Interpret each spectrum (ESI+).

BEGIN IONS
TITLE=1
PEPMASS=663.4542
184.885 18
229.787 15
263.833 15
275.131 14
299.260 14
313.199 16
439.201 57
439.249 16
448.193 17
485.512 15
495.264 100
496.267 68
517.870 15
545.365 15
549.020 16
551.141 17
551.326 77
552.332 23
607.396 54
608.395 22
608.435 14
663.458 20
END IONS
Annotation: The ion is C42H64O4P+. RT = 9.1 min

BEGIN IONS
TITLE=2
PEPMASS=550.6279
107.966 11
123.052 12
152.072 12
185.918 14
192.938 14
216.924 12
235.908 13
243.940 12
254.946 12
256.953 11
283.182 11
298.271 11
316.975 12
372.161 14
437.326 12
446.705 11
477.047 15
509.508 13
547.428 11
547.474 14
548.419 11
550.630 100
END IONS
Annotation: Tentative composition C38H80N+. Much of the strong signal is not assigned to this ion. RT = 10.7 min

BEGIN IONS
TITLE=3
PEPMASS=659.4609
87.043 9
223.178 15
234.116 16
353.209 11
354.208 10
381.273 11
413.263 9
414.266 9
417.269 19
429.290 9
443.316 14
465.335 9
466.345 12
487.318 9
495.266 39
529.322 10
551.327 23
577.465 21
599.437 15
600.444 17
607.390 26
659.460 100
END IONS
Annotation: C36H64N2NaO7+; most likely C36H64N2O7 as [M+Na]+. No structure assigned. A better scan would help confirm this. RT = 9.8 min.
Peak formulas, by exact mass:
  87.043 C4H7O2+
  417.269 C22H38N2NaO4+
  429.290 C20H42N2NaO6+
  443.316 C28H43O4+
  465.335 C29H46NaO3+
  529.322 C28H46N2NaO6+
  599.437 C34H60N2NaO5+ (C2H4O2 lost)
  659.460 C36H64N2NaO7+ precursor

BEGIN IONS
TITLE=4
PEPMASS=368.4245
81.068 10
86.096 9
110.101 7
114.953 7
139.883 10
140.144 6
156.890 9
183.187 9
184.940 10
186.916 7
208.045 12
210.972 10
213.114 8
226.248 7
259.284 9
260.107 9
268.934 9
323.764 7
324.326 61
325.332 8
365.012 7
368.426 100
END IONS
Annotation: Tentative composition C25H54N+. A better scan would help confirm this. RT = 8.9 min

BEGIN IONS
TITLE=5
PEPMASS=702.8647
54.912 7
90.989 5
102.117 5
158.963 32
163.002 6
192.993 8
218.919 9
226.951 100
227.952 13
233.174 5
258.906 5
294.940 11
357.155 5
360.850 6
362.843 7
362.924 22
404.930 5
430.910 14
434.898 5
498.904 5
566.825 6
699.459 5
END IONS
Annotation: Reads as salt cluster ion (C10H6O16F6Na9+). A better scan would help confirm this. RT = 13.2 min

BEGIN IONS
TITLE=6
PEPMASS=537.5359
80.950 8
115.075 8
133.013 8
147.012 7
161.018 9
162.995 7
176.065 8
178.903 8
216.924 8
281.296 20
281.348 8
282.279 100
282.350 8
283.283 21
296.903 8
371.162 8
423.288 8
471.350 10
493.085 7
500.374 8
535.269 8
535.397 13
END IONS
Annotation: Tentative composition C34H69N2O2+. RT = 10.8 min.
Ranked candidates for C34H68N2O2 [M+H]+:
  N-[2-(hexadecanoylamino)ethyl]hexadecanamide, CCCCCCCCCCCCCCCC(=O)NCCNC(=O)CCCCCCCCCCCCCCC (0.20)
  2-hexyl-N-[2-(2-hexyldecanoylamino)ethyl]decanamide, CCCCCCCCC(CCCCCC)C(=O)NCCNC(=O)C(CCCCCC)CCCCCCCC (0.05)
  something else (0.75)
Peak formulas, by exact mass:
  115.075 C6H11O2+
  281.296 C18H37N2+
  282.279 C18H36NO+

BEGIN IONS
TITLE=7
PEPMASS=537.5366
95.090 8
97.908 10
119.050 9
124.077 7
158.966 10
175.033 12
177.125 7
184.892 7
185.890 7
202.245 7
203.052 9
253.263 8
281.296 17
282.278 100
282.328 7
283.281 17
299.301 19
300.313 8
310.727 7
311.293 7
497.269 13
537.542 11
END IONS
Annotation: Tentative composition C34H69N2O2+. RT = 10.5 min.
Ranked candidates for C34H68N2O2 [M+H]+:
  N-[2-(hexadecanoylamino)ethyl]hexadecanamide, CCCCCCCCCCCCCCCC(=O)NCCNC(=O)CCCCCCCCCCCCCCC (0.29)
  something else (0.71)
Peak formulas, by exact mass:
  119.050 C8H7O+
  253.263 C16H33N2+
  281.296 C18H37N2+
  282.278 C18H36NO+
  311.293 C20H39O2+

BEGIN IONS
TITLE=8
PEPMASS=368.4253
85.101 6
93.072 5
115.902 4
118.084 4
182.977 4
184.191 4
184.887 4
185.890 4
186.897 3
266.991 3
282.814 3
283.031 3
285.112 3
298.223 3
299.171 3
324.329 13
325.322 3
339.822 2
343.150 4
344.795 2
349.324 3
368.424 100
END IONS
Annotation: Tentative composition C25H54N+. A better scan would help confirm this. RT = 9.5 min

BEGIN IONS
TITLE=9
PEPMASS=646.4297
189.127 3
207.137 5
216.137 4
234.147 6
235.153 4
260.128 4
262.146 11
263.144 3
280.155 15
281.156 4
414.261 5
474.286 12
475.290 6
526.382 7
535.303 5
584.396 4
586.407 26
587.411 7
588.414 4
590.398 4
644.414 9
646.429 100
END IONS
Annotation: Tentative composition C35H61NNaO8+. RT = 9.7 min.
Peak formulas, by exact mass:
  189.127 C13H17O+
  207.137 C13H19O2+
  216.137 C14H18NO+
  235.153 C11H23O5+
  260.128 C15H18NO3+
  280.155 C15H22NO4+
  414.261 C23H37NNaO4+
  586.407 C33H57NNaO6+ (C2H4O2 lost)
  646.429 C35H61NNaO8+ precursor

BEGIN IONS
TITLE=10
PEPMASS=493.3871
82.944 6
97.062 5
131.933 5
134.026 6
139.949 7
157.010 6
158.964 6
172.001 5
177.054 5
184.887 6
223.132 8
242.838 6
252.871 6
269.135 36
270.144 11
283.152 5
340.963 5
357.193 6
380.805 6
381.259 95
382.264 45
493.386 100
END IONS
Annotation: C28H54NaO5+; most likely C28H54O5 as [M+Na]+. No structure assigned. A better scan would help confirm this. RT = 11.4 min.
Ranked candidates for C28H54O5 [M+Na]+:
  2-ethylhexyl 6-[6-(2-ethylhexoxy)-6-oxohexoxy]hexanoate, CCCCC(CC)COC(=O)CCCCCOCCCCCC(=O)OCC(CC)CCCC (0.17)
  something else (0.83)
Peak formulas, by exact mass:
  97.062 C4H10NaO+
  157.010 C4H6NaO5+
  223.132 C13H19O3+
  269.135 C12H22NaO5+
  283.152 C13H24NaO5+
  381.259 C20H38NaO5+
  493.386 C28H54NaO5+ precursor

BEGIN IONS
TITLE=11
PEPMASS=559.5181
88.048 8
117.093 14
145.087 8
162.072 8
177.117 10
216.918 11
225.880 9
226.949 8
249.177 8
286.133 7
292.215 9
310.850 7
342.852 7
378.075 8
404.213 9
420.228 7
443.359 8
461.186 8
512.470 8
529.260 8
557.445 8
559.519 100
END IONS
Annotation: Tentative composition C34H68N2NaO2+. Another ion of the same compound would help confirm this. RT = 10.5 min

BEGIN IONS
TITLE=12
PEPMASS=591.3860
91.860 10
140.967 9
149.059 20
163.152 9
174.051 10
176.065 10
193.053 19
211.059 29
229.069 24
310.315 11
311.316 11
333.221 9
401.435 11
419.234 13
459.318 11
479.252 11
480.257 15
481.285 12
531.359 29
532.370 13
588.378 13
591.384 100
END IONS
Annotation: Tentative composition C32H56NaO8+. RT = 10.1 min

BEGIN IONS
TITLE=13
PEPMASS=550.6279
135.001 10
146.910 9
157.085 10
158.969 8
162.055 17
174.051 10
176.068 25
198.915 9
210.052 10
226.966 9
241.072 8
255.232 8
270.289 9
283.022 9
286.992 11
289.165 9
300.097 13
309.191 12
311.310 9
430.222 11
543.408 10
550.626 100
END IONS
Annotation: Tentative composition C38H80N+. Much of the strong signal is not assigned to this ion. RT = 11.3 min

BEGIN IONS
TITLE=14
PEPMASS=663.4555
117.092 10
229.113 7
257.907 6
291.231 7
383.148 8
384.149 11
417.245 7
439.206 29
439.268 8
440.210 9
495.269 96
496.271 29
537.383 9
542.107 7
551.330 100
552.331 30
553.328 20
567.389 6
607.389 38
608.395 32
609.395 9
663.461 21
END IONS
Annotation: Tentatively Tris(2,4-di-tert-butylphenyl)phosphate, CC(C)(C)c1ccc(OP(=O)(Oc2ccc(C(C)(C)C)cc2C(C)(C)C)Oc2ccc(C(C)(C)C)cc2C(C)(C)C)c(C(C)(C)C)c1 (C42H63O4P, [M+H]+). RT = 13.0 min

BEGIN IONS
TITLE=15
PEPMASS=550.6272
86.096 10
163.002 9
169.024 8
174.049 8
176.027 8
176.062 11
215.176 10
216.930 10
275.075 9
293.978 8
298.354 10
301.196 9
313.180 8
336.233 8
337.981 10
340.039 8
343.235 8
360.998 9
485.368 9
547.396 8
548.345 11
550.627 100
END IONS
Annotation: Tentative composition C38H80N+. RT = 11.2 min

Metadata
Organism or sample type: Pseudomonas aeruginosa
Acquired on: maXis
Preparation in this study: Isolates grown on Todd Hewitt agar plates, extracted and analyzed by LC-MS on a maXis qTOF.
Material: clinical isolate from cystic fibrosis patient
Medium: Todd Hewitt agar
Project: CF Strains Todd Hewitt Agar
